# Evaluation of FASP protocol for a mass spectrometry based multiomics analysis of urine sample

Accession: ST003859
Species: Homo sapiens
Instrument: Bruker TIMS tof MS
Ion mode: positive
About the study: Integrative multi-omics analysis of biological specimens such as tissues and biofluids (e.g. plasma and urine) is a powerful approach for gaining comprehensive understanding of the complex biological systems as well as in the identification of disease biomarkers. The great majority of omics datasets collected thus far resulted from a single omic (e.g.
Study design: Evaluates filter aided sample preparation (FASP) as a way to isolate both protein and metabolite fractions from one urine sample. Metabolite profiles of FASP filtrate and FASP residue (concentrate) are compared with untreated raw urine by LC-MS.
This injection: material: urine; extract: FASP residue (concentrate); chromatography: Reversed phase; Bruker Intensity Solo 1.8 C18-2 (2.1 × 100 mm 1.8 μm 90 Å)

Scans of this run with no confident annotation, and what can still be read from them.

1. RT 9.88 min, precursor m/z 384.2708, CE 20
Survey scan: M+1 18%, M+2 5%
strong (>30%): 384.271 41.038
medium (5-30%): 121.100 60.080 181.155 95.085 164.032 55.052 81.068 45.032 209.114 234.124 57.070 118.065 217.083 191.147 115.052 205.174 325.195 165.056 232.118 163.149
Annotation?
Tentative composition C21H38NO5+.

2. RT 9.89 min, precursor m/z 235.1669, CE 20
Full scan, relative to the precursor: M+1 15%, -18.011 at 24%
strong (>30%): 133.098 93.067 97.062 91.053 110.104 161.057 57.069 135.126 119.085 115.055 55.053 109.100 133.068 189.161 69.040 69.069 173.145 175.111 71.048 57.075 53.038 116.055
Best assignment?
Tentative composition C15H23O2+. Much of the strong signal is not assigned to this ion.

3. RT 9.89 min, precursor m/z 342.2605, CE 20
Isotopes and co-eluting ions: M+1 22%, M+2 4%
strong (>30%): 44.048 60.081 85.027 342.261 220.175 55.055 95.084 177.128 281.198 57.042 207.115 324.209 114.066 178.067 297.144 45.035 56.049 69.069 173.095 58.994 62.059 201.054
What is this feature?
Tentative composition C19H36NO4+.

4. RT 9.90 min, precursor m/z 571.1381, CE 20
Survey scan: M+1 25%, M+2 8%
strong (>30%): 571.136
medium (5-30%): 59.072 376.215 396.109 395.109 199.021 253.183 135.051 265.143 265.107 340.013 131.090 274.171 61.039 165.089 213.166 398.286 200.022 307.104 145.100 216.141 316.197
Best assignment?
Tentative composition C26H28NaO13+. This scan alone may not settle the call.

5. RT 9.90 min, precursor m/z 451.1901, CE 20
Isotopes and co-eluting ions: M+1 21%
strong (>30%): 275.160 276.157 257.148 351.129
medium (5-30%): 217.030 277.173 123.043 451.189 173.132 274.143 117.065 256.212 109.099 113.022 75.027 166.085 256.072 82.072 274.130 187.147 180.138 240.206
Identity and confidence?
Tentative composition C21H32NaO9+. This scan alone may not settle the call.

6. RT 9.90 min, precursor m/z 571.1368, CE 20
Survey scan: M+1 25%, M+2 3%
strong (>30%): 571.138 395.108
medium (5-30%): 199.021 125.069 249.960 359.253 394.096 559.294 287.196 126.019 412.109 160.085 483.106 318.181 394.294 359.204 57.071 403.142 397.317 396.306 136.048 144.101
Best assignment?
Tentative composition C26H28NaO13+.

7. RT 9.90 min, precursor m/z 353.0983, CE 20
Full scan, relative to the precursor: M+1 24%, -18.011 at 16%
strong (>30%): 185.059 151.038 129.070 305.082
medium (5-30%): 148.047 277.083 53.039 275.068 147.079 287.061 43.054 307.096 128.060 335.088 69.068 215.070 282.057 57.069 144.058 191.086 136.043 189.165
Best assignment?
Tentative composition C20H17O6+.

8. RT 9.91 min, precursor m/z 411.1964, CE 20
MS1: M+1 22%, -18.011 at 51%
strong (>30%): 189.162 [C14H21+] 135.114 133.099 [C10H13+] 43.054 [C3H7+] 237.181 235.165 147.115 [C11H15+] 121.101 [C9H13+] 57.070 [C4H9+] 43.016 175.147 [C13H19+] 135.078 237.145 109.100 [C8H13+] 131.000 177.125 [C12H17O+] 73.029 159.038 144.088 105.069 [C8H9+]
medium (5-30%): 107.084 55.055
What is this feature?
Tentative composition C21H31O8+. This scan alone may not settle the call.

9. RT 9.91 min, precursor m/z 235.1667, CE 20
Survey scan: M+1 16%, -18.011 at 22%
strong (>30%): 69.070 [C5H9+] 43.055 [C3H7+] 41.038 [C3H5+] 55.053 [C4H7+] 67.053 [C5H7+] 95.085 [C7H11+] 57.070 [C4H9+] 53.038 [C4H5+] 147.116 [C11H15+ (loss of C4H8O2)] 189.162 [C14H21+ (loss of CH2O2)] 133.100 [C10H13+] 43.018 [C2H3O+]
medium (5-30%): 108.089 94.039 87.043 [C4H7O2+] 145.062 45.039 55.017 [C3H3O+] 177.125 [C12H17O+ (loss of C3H6O)] 56.022 109.100 [C8H13+] 59.050
Annotation?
Likely formula C15H22O2 ([M+H]+, ion C15H23O2+).

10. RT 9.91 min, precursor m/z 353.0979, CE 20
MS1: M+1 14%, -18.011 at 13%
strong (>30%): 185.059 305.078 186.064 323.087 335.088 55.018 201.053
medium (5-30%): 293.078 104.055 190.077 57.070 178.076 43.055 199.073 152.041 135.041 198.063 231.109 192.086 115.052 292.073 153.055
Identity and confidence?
Tentative composition C20H17O6+. This scan alone may not settle the call.

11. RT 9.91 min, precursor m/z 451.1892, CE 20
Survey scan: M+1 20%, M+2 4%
strong (>30%): 275.159 [C15H24NaO3+]
medium (5-30%): 257.150 [C15H22NaO2+] 75.025 61.039 433.179 260.174 277.173 107.085 [C8H11+] 165.090 [C10H13O2+] 229.135 451.192 [precursor] 43.059 87.079 [C5H11O+] 161.094 405.147 135.117 259.172 259.153 269.187 [C17H26NaO+] 331.149 [C17H24NaO5+] 217.030 [C6H10NaO7+] 67.054 [C5H7+]
What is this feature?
Tentative composition C21H32NaO9+.

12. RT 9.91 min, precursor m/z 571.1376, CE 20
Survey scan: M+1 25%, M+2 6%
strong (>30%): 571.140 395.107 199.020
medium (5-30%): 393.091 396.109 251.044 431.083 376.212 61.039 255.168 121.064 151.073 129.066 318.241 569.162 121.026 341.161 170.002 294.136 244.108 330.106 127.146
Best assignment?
Tentative composition C26H28NaO13+. This scan alone may not settle the call.

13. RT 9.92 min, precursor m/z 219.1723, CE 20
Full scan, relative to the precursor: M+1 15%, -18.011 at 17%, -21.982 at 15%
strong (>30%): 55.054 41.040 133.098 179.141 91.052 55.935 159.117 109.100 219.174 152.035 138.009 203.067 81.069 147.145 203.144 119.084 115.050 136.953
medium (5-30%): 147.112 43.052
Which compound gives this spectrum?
Small ions: 109.100 C8H13+, 81.069 C6H9+, 55.054 C4H7+.

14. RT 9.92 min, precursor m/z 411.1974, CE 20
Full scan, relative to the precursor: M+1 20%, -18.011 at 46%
strong (>30%): 109.099 43.018 [C2H3O+] 189.164 147.116 [C11H15+] 55.054 [C4H7+] 135.115 [C10H15+] 113.021 93.069 [C7H9+] 107.086 235.167 [C15H23O2+] 53.038 [C4H5+] 57.032 [C3H5O+] 131.086 133.100 [C10H13+] 69.071 85.027 217.159 179.107 73.029 [C3H5O2+] 201.161 55.017 [C3H3O+] 123.116 [C9H15+]
Identity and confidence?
Tentative composition C21H31O8+.

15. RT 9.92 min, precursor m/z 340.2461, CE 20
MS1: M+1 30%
strong (>30%): 58.065 [C3H8N+] 59.072 85.028 [C4H5O2+] 340.243 [precursor] 55.054 [C4H7+] 60.080 [C3H10N+] 283.188 [C16H27O4+ (loss of C3H7N)]
medium (5-30%): 45.032 [C2H5O+] 219.174 57.033 [C3H5O+] 103.053 [C8H7+] 109.097 160.083 155.084 [C12H11+] 41.038 [C3H5+] 55.017 [C3H3O+] 130.072 79.053 [C6H7+] 69.069 [C5H9+] 161.094 [C11H13O+] 236.049 56.058
What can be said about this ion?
Tentative composition C19H34NO4+. This scan alone may not settle the call.
